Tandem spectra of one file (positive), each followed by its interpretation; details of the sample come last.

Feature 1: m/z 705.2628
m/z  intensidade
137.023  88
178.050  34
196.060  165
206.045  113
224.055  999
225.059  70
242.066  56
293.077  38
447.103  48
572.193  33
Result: Tentative formulas, best first: C35H40F3N2O10+ (100% of fragment height). Top candidate: [M+H]+ of C35H39F3N2O10. If C35H40F3N2O10+: peaks explained: 224.055 C10H10NO5+, 206.045 C10H8NO4+, 196.060 C9H10NO4+, 137.023 C7H5O3+. RT = 3.7 min

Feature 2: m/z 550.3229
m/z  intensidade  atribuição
100.039  31
166.086  156  C9H12NO2+
168.102  358  C9H14NO2+
185.128  28
267.134  999  C13H19N2O4+
268.137  83
283.129  169  C13H19N2O5+
350.207  67  C18H28N3O4+
467.250  179  C22H35N4O7+
468.253  30
Result: Tentative composition C27H44N5O7+. Estimated probability 0.64. RT = 3.7 min

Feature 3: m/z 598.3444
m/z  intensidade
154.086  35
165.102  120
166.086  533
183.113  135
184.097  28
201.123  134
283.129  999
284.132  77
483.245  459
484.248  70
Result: Unassigned. RT = 3.8 min

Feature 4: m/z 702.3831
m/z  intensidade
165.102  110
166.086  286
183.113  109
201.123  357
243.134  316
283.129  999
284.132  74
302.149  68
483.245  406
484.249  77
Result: No confident match or formula. RT = 3.8 min

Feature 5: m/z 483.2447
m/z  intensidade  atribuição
100.039  89  C4H6NO2+
154.086  134  C8H12NO2+
165.102  330  C9H13N2O+
168.102  56  C9H14NO2+
183.113  207  C9H15N2O2+
184.097  154  C9H14NO3+
201.123  166
283.129  999  C13H19N2O5+
284.132  84
483.245  45  precursor
Result: Tentative composition C22H35N4O8+. Estimated probability 0.57. RT = 3.9 min

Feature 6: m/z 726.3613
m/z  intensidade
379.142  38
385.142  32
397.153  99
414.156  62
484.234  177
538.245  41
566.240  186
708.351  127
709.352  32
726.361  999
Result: Tentative formulas, best first: C38H52N3O11+ (96% of fragment height). Losses from the precursor: H2O to 708.351. RT = 4.1 min

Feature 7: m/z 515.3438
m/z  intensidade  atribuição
168.102  87  C9H14NO2+
185.128  263  C9H17N2O2+
198.185  145  C12H24NO+
201.123  275
203.139  189  C9H19N2O3+
267.134  158  C13H19N2O4+
285.144  368  C13H21N2O5+
297.217  999  C16H29N2O3+
298.221  88
313.212  88  C16H29N2O4+
Result: Tentative composition C25H47N4O7+. Estimated probability 0.82. RT = 4.2 min

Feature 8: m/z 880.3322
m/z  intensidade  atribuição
105.070  135  C8H9+
130.050  999  C5H8NO3+
145.065  88  C10H9O+
147.080  92  C10H11O+
159.117  176  C12H15+
162.022  127  C5H8NO3S+
185.132  100  C14H17+
751.287  141
820.309  91  C42H50N3O12S+
838.319  162  C42H52N3O13S+
Result: Tentative composition C44H54N3O14S+. Estimated probability 0.58. RT = 4.4 min

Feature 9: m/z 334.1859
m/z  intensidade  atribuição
101.060  876  C5H9O2+
109.065  605  C7H9O+
111.044  272  C6H7O2+
111.080  408  C7H11O+
113.060  999  C6H9O2+
115.075  480  C6H11O2+
123.080  430  C8H11O+
131.070  638  C6H11O3+
149.060  396  C9H9O2+
169.086  500  C9H13O3+
Result: C15H28NO7+; most likely C15H24O7 as [M+NH4]+. No structure assigned. Estimated probability 0.87. RT = 4.4 min

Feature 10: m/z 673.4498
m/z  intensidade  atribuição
161.128  102  C7H17N2O2+
165.102  51  C9H13N2O+
183.113  41  C9H15N2O2+
201.123  999
202.127  46
243.134  40
283.128  41  C13H19N2O5+
313.212  366
361.244  304  C16H33N4O5+
401.239  224  C18H33N4O6+
Result: Tentative composition C32H61N6O9+. Estimated probability 0.51. RT = 4.5 min

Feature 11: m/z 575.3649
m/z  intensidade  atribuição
165.102  57  C9H13N2O+
183.113  50  C9H15N2O2+
201.123  999
219.134  463  C9H19N2O4+
243.134  118  C11H19N2O4+
257.222  49  C14H29N2O2+
301.139  101  C13H21N2O6+
339.228  347  C18H31N2O4+
357.238  813  C18H33N2O5+
358.241  101
Result: C27H51N4O9+; most likely C27H50N4O9 as [M+H]+. No structure assigned. Estimated probability 0.77. RT = 4.5 min

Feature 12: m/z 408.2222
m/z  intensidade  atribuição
101.060  728  C5H9O2+
109.065  636  C7H9O+
111.044  409  C6H7O2+
111.080  295  C7H11O+
113.060  999  C6H9O2+
115.075  876  C6H11O2+
123.080  468  C8H11O+
131.070  534  C6H11O3+
160.076  294  C10H10NO+
169.086  483  C9H13O3+
Result: Tentative composition C18H34NO9+. Estimated probability 0.76. RT = 4.7 min

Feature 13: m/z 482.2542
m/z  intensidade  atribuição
101.060  206  C5H9O2+
119.086  199  C9H11+
121.101  212  C9H13+
143.085  194  C11H11+
168.102  198  C9H14NO2+
283.128  250
381.206  208  C24H29O4+
446.232  226  C28H32NO4+
464.244  470  C28H34NO5+
482.254  999  precursor
Result: Tentative composition C28H36NO6+. Estimated probability 0.82. RT = 4.7 min

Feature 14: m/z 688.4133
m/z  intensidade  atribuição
201.123  853
224.055  46  C10H10NO5+
238.180  77  C14H24NO2+
283.129  42  C13H19N2O5+
301.139  42  C13H21N2O6+
334.197  251  C14H28N3O6+
337.212  999  C18H29N2O4+
338.215  106
355.223  273  C18H31N2O5+
401.239  276
Result: Tentative composition C32H58N5O11+. Another ion of the same compound would help confirm this. Estimated probability 0.59. RT = 4.7 min

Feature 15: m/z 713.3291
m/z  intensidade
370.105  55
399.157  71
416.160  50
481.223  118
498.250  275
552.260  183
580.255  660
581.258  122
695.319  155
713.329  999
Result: Tentative formulas, best first: C37H49N2O12+ (100% of fragment height). Losses from the precursor: H2O to 695.319. RT = 4.7 min

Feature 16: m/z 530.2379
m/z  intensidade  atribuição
112.076  362  C6H10NO+
150.091  299  C9H12NO+
152.071  284  C8H10NO2+
156.065  999  C7H10NO3+
201.123  314
310.144  380  C19H20NO3+
326.233  302
344.243  753
456.129  677
466.223  441  C27H32NO6+
Result: Tentative composition C28H36NO9+. Estimated probability 0.60. RT = 4.8 min

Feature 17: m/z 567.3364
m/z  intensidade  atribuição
166.086  25  C9H12NO2+
223.105  20  C9H16N2NaO3+
267.204  75  C13H28N2NaO2+
283.129  17
323.206  25
367.221  207
423.221  50  C18H32N4NaO6+
467.320  376
468.324  50
567.336  999  precursor
Result: [M+Na]+ of C26H48N4O8; a weak lead is CC(C)CCCCC(=O)N(O)CCCCCNC(=O)CCC(=O)N(O)CCCCCNC(=O)CCC(=O)O or something close to it. Likely class: Fatty Acyls. Another ion of the same compound would help confirm this. Estimated probability 0.63. RT = 4.9 min

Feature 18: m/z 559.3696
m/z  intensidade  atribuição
154.086  21
165.102  49  C9H13N2O+
183.113  25
201.123  999
202.127  44
219.134  104  C9H19N2O4+
242.211  25
301.139  54  C13H21N2O6+
341.243  385  C18H33N2O4+
342.247  39
Result: Tentative composition C27H51N4O8+. This scan alone may not settle the call. Estimated probability 0.86. RT = 5.3 min

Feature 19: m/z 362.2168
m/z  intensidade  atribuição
101.060  640  C5H9O2+
109.065  230  C7H9O+
111.080  818  C7H11O+
113.060  999  C6H9O2+
115.075  440  C6H11O2+
123.080  657  C8H11O+
131.070  324  C6H11O3+
137.096  262  C9H13O+
141.091  216  C8H13O2+
157.086  357  C8H13O3+
Result: C17H32NO7+; most likely C17H28O7 as [M+NH4]+. No structure assigned. Estimated probability 0.76. RT = 6.1 min

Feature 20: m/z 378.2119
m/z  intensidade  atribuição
101.060  789  C5H9O2+
109.065  232  C7H9O+
111.080  482  C7H11O+
113.060  805  C6H9O2+
115.075  999  C6H11O2+
123.080  639  C8H11O+
131.070  240  C6H11O3+
141.091  884  C8H13O2+
142.099  406
378.213  314  precursor
Result: Tentative composition C17H32NO8+. Estimated probability 0.58. RT = 6.4 min

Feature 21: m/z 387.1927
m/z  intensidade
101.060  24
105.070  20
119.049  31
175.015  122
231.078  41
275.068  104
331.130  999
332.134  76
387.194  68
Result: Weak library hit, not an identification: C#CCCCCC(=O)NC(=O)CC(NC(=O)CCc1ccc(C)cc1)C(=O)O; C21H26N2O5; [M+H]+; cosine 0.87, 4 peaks. Tentative formulas, best first: C19H32O6P+ (91% of fragment height). Losses from the precursor: C4H8 to 331.130. RT = 6.4 min

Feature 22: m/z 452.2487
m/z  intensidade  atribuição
101.060  584  C5H9O2+
111.080  535  C7H11O+
113.060  999  C6H9O2+
115.075  455  C6H11O2+
123.080  646  C8H11O+
131.070  366  C6H11O3+
137.096  218  C9H13O+
139.075  194  C8H11O2+
141.091  304  C8H13O2+
142.099  181
Result: Tentative composition C20H38NO10+. Estimated probability 0.55. RT = 6.5 min

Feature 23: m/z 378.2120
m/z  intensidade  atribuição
101.060  711  C5H9O2+
109.065  226  C7H9O+
111.080  647  C7H11O+
113.060  958  C6H9O2+
115.075  862  C6H11O2+
123.080  849  C8H11O+
131.070  331  C6H11O3+
141.091  999  C8H13O2+
142.099  340
378.213  506  precursor
Result: Tentative composition C17H32NO8+. Estimated probability 0.58. RT = 6.8 min

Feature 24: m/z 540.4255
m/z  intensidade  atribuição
102.091  24
123.117  192  C9H15+
283.263  120  C18H35O2+
300.290  45  C18H38NO2+
340.321  999  C21H42NO2+
341.324  124
366.337  35
540.425  357  precursor
Result: C31H58NO6+; most likely C31H57NO6 as [M+H]+. No structure assigned. Likely class: Fatty Acyls. Estimated probability 0.81. RT = 7.6 min.
Chance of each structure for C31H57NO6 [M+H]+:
23% CCCCCCCCCCCCCCCC(=O)OCCN1C(C)(C)CC(OC(=O)CCC(=O)O)CC1(C)C (in silico)
77% not listed

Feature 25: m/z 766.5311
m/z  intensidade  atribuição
121.065  127  C8H9O+
123.080  134  C8H11O+
131.070  154  C6H11O3+
133.086  999  C6H13O3+
147.080  84  C10H11O+
165.091  143  C10H13O2+
175.097  89  C8H15O4+
177.112  212  C8H17O4+
247.206  311  C17H27O+
291.232  532  C19H31O2+
Result: [M+NH4]+ of C39H72O13; a weak lead is CCCCCCCCCc1ccc(OCCOCCOCCOCCOCCOCCOCCOCCOCCOCCOCCOCCO)cc1 or something close to it. Likely class: Phenol ethers. Estimated probability 0.52. RT = 7.6 min.
Chance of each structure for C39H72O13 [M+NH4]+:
36% CCCCCCCCCc1ccc(OCCOCCOCCOCCOCCOCCOCCOCCOCCOCCOCCOCCO)cc1
4% CCC(C)CCC(CC)c1ccc(OCCOCCOCCOCCOCCOCCOCCOCCOCCOCCOCCOCCO)cc1
3% CCCCCCC(C)(C)c1ccc(OCCOCCOCCOCCOCCOCCOCCOCCOCCOCCOCCOCCO)cc1
57% not listed

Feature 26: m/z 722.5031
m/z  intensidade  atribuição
121.065  103  C8H9O+
131.070  137  C6H11O3+
133.086  999  C6H13O3+
147.080  121  C10H11O+
165.091  150  C10H13O2+
177.112  206  C8H17O4+
191.106  92  C12H15O2+
247.206  283  C17H27O+
291.232  498  C19H31O2+
581.512  177  C36H69O5+
Result: [M+NH4]+ of C37H68O12; a weak lead is CCCCCCCCCc1ccc(OCCOCCOCCOCCOCCOCCOCCOCCOCCOCCOCCO)cc1 or something close to it. Likely class: Phenol ethers. Estimated probability 0.52. RT = 7.7 min.
Chance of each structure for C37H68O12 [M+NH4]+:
39% CCCCCCCCCc1ccc(OCCOCCOCCOCCOCCOCCOCCOCCOCCOCCOCCO)cc1
5% CCCCCCC(C)(C)c1ccc(OCCOCCOCCOCCOCCOCCOCCOCCOCCOCCOCCO)cc1
5% CCC(C)CCC(CC)c1ccc(OCCOCCOCCOCCOCCOCCOCCOCCOCCOCCOCCO)cc1
4% CCCCCC(C)(CC)c1ccc(OCCOCCOCCOCCOCCOCCOCCOCCOCCOCCOCCO)cc1
47% not listed

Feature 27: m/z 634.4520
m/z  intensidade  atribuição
121.065  129  C8H9O+
131.070  124  C6H11O3+
133.086  999  C6H13O3+
147.080  102  C10H11O+
165.091  208  C10H13O2+
177.112  237  C8H17O4+
209.117  106  C12H17O3+
247.206  311  C17H27O+
291.232  702  C19H31O2+
292.235  97
Result: [M+NH4]+ of C33H60O10; best candidate, uncertain: Nonoxynol-9, CCCCCCCCCc1ccc(OCCOCCOCCOCCOCCOCCOCCOCCOCCO)cc1. Likely class: Phenol ethers. Estimated probability 0.52. RT = 7.7 min.
Chance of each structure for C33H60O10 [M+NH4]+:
52% Nonoxynol-9, CCCCCCCCCc1ccc(OCCOCCOCCOCCOCCOCCOCCOCCOCCO)cc1
7% CCC(C)CCC(CC)c1ccc(OCCOCCOCCOCCOCCOCCOCCOCCOCCO)cc1
6% CCC(C)CC(C)(CC)c1ccc(OCCOCCOCCOCCOCCOCCOCCOCCOCCO)cc1
5% CCCCCCC(C)(C)c1ccc(OCCOCCOCCOCCOCCOCCOCCOCCOCCO)cc1
30% not listed

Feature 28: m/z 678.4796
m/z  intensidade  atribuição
109.101  56  C8H13+
121.065  34
123.117  39
133.086  289  C6H13O3+
165.091  63  C10H13O2+
177.112  74  C8H17O4+
247.206  89  C17H27O+
291.232  192  C19H31O2+
537.487  999  C34H65O4+
538.491  179
Result: [M+NH4]+ of C35H64O11; a weak lead is CCCCCCCCCc1ccc(OCCOCCOCCOCCOCCOCCOCCOCCOCCOCCO)cc1 or something close to it. Estimated probability 0.52. RT = 7.7 min.
Chance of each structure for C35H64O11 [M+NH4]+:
20% CCCCCCCCCc1ccc(OCCOCCOCCOCCOCCOCCOCCOCCOCCOCCO)cc1
3% CCCCCC(C)(CC)c1ccc(OCCOCCOCCOCCOCCOCCOCCOCCOCCOCCO)cc1
77% not listed

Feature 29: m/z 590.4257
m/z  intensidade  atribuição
121.065  188  C8H9O+
131.070  75  C6H11O3+
133.086  999
147.080  91  C10H11O+
165.091  294  C10H13O2+
177.112  260
191.107  76  C12H15O2+
209.117  161  C12H17O3+
247.206  332  C17H27O+
291.232  709  C19H31O2+
Result: [M+NH4]+ of C31H56O9; a weak lead is CCCCCCCCCc1ccc(OCCOCCOCCOCCOCCOCCOCCOCCO)cc1 or something close to it. Estimated probability 0.52. RT = 7.7 min.
Chance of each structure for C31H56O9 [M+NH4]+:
32% CCCCCCCCCc1ccc(OCCOCCOCCOCCOCCOCCOCCOCCO)cc1
6% CCCCCCC(C)(C)c1ccc(OCCOCCOCCOCCOCCOCCOCCOCCO)cc1
4% CCC(C)CCC(CC)c1ccc(OCCOCCOCCOCCOCCOCCOCCOCCO)cc1
4% CCCCC(CCCC)c1ccc(OCCOCCOCCOCCOCCOCCOCCOCCO)cc1
3% CCCCCC(C)(CC)c1ccc(OCCOCCOCCOCCOCCOCCOCCOCCO)cc1
51% not listed

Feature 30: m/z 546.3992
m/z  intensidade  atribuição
121.065  261  C8H9O+
133.086  999
147.080  79  C10H11O+
165.091  370  C10H13O2+
177.112  244
209.117  243  C12H17O3+
247.206  342  C17H27O+
291.232  551  C19H31O2+
335.258  93
403.233  170  C20H35O8+
Result: [M+NH4]+ of C29H52O8; a weak lead is CCCCCCCCCc1ccc(OCCOCCOCCOCCOCCOCCOCCO)cc1 or something close to it. Estimated probability 0.51. RT = 7.7 min.
Chance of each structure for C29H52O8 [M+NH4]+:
21% CCCCCCCCCc1ccc(OCCOCCOCCOCCOCCOCCOCCO)cc1
17% CCCCCCC(C)(C)c1ccc(OCCOCCOCCOCCOCCOCCOCCO)cc1
62% not listed

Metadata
Species: Streptomyces sp.
Acquired on: Q Exactive
Time: 14 days
Method: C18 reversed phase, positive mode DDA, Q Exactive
Material: culture extract
Medium: ISP-2 agar
Extract: methanol
Title: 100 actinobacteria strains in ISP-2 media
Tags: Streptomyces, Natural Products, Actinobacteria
